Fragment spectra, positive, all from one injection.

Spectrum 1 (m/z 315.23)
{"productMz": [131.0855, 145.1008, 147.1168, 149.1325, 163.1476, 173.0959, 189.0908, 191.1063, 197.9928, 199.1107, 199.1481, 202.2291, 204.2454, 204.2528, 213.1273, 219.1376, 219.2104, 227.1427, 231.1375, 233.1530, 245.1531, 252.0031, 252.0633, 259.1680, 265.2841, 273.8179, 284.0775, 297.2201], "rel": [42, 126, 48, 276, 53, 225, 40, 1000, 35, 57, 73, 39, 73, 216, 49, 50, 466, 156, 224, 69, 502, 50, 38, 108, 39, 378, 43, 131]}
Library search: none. No confident formula. By mass alone: 163.1476 C12H19+, 149.1325 C11H17+, 145.1008 C11H13+. RT 28.0 min.

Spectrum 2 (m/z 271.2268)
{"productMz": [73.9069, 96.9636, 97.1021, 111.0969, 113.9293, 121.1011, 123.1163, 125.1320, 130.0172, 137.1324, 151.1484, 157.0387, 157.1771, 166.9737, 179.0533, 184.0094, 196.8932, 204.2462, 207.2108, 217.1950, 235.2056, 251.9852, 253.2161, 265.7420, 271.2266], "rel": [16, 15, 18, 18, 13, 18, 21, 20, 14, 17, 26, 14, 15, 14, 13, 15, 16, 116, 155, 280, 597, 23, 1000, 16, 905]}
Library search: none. No confident formula. RT 24.0 min.

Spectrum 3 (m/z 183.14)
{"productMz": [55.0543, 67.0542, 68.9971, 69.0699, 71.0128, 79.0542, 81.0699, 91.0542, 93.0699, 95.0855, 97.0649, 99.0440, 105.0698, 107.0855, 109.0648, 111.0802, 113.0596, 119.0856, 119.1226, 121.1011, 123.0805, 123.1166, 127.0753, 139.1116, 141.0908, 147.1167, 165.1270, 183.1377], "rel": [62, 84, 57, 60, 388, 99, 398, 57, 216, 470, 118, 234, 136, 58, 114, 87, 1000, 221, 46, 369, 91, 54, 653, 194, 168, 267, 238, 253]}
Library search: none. No confident formula. By mass alone: 123.0805 C8H11O+, 97.0649 C6H9O+, 69.0699 C5H9+, 55.0543 C4H7+. RT 25.3 min.

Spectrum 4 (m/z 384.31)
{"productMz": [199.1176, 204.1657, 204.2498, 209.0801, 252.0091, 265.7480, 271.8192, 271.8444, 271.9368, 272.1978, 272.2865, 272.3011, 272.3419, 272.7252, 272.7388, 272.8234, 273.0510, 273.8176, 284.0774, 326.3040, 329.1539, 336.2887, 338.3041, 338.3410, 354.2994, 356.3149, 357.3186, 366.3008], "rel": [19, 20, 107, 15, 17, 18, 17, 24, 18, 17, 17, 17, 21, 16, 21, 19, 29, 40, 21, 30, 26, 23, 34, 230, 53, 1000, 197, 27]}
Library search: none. No confident formula. RT 31.7 min.

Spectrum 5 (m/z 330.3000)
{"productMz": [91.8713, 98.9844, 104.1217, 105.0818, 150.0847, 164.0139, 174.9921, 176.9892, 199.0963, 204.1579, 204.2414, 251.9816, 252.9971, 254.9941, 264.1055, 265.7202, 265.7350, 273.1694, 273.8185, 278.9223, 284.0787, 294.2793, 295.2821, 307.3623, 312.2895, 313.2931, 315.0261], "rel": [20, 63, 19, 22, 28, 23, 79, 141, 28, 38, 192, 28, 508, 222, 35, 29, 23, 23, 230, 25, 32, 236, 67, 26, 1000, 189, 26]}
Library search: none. No confident formula. RT 21.4 min.

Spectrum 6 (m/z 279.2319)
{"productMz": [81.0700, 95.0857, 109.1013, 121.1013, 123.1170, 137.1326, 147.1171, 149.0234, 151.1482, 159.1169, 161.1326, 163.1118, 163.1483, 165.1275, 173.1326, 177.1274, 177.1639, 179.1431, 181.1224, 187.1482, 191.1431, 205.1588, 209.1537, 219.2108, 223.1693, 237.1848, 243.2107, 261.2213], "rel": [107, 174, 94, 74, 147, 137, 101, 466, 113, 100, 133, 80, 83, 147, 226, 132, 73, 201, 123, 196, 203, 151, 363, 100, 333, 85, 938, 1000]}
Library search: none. No confident formula. By mass alone: 165.1275 C11H17O+, 163.1483 C12H19+, 163.1118 C11H15O+, 161.1326 C12H17+, 151.1482 C11H19+, 147.1171 C11H15+, 137.1326 C10H17+, 123.1170 C9H15+, 121.1013 C9H13+, 109.1013 C8H13+, 95.0857 C7H11+, 81.0700 C6H9+. RT 22.6 min.

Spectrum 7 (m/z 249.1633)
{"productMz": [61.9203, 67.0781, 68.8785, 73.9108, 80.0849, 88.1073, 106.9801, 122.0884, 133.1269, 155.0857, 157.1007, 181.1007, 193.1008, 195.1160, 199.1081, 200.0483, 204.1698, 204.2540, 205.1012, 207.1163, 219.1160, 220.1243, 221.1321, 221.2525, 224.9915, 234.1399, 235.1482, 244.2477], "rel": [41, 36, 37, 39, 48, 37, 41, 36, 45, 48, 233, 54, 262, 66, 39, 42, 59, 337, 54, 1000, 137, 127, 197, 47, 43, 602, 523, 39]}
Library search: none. No confident formula. By mass alone: 157.1007 C12H13+. RT 30.3 min.

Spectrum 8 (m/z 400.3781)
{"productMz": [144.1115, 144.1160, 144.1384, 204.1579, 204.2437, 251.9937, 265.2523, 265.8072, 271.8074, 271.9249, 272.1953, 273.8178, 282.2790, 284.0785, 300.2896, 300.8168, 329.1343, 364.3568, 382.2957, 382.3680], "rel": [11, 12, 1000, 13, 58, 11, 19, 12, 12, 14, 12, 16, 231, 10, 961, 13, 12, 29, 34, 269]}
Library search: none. No confident formula. By mass alone: 144.1384 C8H18NO+. RT 25.9 min.

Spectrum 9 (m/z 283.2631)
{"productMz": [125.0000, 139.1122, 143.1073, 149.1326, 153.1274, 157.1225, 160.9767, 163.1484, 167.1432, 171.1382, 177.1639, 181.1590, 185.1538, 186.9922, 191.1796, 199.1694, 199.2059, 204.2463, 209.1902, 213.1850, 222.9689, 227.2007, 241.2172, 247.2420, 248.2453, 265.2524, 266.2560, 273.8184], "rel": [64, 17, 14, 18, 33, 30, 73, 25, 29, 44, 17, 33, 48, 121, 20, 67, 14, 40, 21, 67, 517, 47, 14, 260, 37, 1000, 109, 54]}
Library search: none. No confident formula. RT 25.9 min.

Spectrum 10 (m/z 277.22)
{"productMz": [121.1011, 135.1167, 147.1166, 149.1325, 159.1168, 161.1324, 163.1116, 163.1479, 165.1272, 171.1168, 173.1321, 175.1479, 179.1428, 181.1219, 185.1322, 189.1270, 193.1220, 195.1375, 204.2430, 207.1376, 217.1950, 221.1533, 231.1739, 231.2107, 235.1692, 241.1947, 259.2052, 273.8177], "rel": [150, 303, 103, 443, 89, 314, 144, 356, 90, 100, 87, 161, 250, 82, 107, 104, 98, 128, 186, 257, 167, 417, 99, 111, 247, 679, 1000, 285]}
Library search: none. No confident formula. RT 23.5 min.

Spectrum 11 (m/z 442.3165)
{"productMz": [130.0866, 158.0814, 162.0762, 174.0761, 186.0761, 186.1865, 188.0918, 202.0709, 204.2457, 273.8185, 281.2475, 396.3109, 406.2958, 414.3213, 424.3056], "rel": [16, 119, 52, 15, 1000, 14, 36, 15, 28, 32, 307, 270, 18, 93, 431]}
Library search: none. No confident formula. By mass alone: 162.0762 C6H12NO4+, 158.0814 C7H12NO3+. RT 25.0 min.

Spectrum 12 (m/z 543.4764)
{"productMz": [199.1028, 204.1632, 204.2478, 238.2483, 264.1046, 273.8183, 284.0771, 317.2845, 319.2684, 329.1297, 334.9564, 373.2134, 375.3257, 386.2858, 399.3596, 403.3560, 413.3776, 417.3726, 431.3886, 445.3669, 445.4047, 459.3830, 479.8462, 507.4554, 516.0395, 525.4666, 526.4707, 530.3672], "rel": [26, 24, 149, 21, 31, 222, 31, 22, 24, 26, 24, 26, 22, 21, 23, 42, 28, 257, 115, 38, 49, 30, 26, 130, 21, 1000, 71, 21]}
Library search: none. No confident formula. RT 24.3 min.

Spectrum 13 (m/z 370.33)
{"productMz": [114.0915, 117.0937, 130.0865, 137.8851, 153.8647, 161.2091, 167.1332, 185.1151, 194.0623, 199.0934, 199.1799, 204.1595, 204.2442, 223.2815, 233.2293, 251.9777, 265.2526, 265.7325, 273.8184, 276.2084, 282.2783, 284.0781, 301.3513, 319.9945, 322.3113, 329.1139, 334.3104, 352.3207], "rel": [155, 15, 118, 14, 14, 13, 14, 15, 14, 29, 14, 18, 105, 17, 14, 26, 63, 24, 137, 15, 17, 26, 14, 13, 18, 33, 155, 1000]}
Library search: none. No confident formula. By mass alone: 130.0865 C6H12NO2+, 114.0915 C6H12NO+. RT 20.8 min.

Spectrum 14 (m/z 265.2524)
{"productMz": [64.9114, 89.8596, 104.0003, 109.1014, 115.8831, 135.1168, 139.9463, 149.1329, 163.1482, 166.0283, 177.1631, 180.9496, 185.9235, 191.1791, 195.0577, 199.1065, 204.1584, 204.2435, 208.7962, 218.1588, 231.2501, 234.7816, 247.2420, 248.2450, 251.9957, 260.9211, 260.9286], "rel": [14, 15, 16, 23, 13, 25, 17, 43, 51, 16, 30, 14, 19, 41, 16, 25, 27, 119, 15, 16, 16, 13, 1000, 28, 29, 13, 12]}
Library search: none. No confident formula. By mass alone: 163.1482 C12H19+. RT 25.9 min.

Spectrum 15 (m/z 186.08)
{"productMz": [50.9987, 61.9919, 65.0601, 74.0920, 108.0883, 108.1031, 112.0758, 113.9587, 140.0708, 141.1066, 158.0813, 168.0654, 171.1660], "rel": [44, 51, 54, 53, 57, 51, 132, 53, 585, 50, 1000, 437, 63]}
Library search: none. No confident formula. RT 29.0 min.

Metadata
MS platform: LTQ Orbitrap
Preparation in this study: Strains fermented 1 week in ISP-2 with sea salt and HP-20 resin at 25 C; cells and resin extracted twice with ethyl acetate; LTQ Orbitrap, positive mode, processed in MZmine.
Method: LTQ Orbitrap positive mode
Medium: ISP-2 broth with sea salt
Run type: medium control
Title: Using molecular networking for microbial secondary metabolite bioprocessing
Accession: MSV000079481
